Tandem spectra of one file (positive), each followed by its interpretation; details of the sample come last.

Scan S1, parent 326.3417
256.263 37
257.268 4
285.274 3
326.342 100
C21H44NO+; most likely C21H43NO as [M+H]+. No structure assigned. Likely class: Fatty Acyls. Elutes at 554 s.
Peak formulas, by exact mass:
  256.263 C16H34NO+ loss of C5H10
  326.342 precursor
Ranked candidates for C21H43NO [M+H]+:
  0.16 amylamine-C16:0, CCCCCCCCCCCCCCCC(=O)NCCCCC
  0.10 N-(3-methylbutyl)hexadecanamide, CCCCCCCCCCCCCCCC(=O)NCCC(C)C
  0.06 CCCCCCCCCCCCCCCC(=O)NCC(C)CC (in silico)
  0.68 other

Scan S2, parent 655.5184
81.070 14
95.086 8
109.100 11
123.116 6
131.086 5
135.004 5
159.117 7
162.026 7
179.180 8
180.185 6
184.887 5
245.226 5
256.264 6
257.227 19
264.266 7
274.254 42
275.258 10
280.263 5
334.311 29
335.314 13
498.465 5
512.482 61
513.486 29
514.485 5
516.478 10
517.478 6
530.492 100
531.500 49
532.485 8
Low-mass fragments fit 159.117 C12H15+, 81.070 C6H9+. Elutes at 565 s.

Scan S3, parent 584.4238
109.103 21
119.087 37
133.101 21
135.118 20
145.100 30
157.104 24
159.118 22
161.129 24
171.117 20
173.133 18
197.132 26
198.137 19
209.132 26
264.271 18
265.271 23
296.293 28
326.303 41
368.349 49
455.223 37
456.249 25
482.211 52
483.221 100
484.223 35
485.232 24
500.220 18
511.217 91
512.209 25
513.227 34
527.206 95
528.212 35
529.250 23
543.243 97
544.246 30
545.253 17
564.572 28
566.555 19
Low-mass fragments fit 171.117 C13H15+, 133.101 C10H13+. Elutes at 574 s.

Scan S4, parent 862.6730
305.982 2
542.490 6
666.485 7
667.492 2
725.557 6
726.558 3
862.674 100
Best ion formula, uncertain: C49H93NNaO9+. This ion alone may not settle the call. Elutes at 583 s.

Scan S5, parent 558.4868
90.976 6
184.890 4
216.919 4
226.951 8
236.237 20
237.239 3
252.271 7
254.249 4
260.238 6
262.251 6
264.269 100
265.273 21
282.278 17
A weak lead: Cer 36:5;O2, C36H63NO3, [M+H]+. Elutes at 602 s.
Peak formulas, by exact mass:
  236.237 C16H30N+
  260.238 C18H30N+
  264.269 C18H34N+

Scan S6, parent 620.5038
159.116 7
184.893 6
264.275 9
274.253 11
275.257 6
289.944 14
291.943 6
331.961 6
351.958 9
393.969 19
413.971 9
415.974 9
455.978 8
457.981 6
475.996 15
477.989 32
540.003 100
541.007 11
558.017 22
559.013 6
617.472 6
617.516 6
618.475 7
Reads as inorganic or metal-containing ion. Elutes at 604 s.

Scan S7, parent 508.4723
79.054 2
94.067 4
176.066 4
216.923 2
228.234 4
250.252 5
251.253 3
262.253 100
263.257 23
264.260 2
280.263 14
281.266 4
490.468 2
Candidate ion formulas, none certain: C32H62NO3+ (score 0.68, explains 47%). If C32H62NO3+: main product ions: 280.263 C18H34NO+, 262.253 C18H32N+, 250.252 C17H32N+. Elutes at 610 s.

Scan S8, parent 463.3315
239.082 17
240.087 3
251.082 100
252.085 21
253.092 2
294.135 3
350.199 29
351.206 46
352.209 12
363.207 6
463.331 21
[M+H]+ of C30H42N2O2; a weak lead is 1,4-bis(octylamino)anthracene-9,10-dione, CCCCCCCCNc1ccc(NCCCCCCCC)c2c1C(=O)c1ccccc1C2=O or something close to it. Likely class: Anthracenes. Elutes at 639 s.
Peak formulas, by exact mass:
  239.082 C14H11N2O2+
  251.082 C15H11N2O2+
  350.199 C22H26N2O2+•
  351.206 C22H27N2O2+
  363.207 C23H27N2O2+
  463.331 precursor
Ranked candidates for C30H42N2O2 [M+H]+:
  0.26 1,4-bis(octylamino)anthracene-9,10-dione, CCCCCCCCNc1ccc(NCCCCCCCC)c2c1C(=O)c1ccccc1C2=O
  0.26 1,4-bis(2-ethylhexylamino)anthracene-9,10-dione, CCCCC(CC)CNc1ccc(NCC(CC)CCCC)c2c1C(=O)c1ccccc1C2=O
  0.48 other

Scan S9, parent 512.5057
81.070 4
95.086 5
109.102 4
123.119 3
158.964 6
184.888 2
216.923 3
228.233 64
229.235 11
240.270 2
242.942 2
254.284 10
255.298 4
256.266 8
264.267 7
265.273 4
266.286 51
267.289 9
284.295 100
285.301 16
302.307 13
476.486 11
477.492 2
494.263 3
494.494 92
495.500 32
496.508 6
A weak lead: Cer 32:0;O2, C32H65NO3, [M+H]+. Elutes at 644 s.
Peak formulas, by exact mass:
  95.086 C7H11+
  109.102 C8H13+
  228.233 C14H30NO+
  254.284 C17H36N+
  284.295 C18H38NO+
  494.494 C32H64NO2+ loss of H2O

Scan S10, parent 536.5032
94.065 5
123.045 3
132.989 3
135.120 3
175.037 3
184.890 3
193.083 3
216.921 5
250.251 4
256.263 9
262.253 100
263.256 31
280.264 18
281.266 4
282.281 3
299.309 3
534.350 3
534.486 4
A weak lead: Cer 34:2;O2, C34H65NO3, [M+H]+. Elutes at 646 s.
Peak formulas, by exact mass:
  94.065 C6H8N+
  256.263 C16H34NO+
  262.253 C18H32N+
  280.264 C18H34NO+

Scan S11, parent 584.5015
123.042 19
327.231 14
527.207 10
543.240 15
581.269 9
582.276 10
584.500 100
Best ion formula, uncertain: C36H67NNaO3+. This ion alone may not settle the call. Elutes at 661 s.

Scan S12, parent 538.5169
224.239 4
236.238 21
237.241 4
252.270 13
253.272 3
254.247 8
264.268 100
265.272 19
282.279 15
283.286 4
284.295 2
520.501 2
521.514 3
Likely the lipid Cer 34:1;O2 (C34H67NO3, [M+H]+). Elutes at 671 s.
Peak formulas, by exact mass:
  236.238 C16H30N+
  254.247 C16H32NO+
  264.268 C18H34N+
  282.279 C18H36NO+

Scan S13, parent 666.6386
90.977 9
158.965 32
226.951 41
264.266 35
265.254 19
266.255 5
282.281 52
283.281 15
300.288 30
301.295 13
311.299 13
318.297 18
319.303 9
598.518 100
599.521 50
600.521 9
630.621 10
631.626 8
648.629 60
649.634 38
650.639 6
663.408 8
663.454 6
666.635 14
Best ion formula, uncertain: C42H84NO4+. Elutes at 672 s.

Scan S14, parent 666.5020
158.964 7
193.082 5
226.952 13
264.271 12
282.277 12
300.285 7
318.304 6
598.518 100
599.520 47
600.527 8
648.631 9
Reads as inorganic or metal-containing ion. Elutes at 677 s.

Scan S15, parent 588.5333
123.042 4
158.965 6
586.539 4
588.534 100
Ion formula C36H71NNaO3+; adduct and structure open. This ion alone may not settle the call. Elutes at 721 s.

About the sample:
Source: Kyphosus
Instrument: maXis
Extract: 50% MeOH/H2O
Material: gut digesta
Method: polar C18, ESI positive, DDA, maXis HD
Gut section: midgut
Dataset: Fishgut Samples from Kona June 2019
Keywords: fish, gut, GI tract, pyloric caecum, stomach
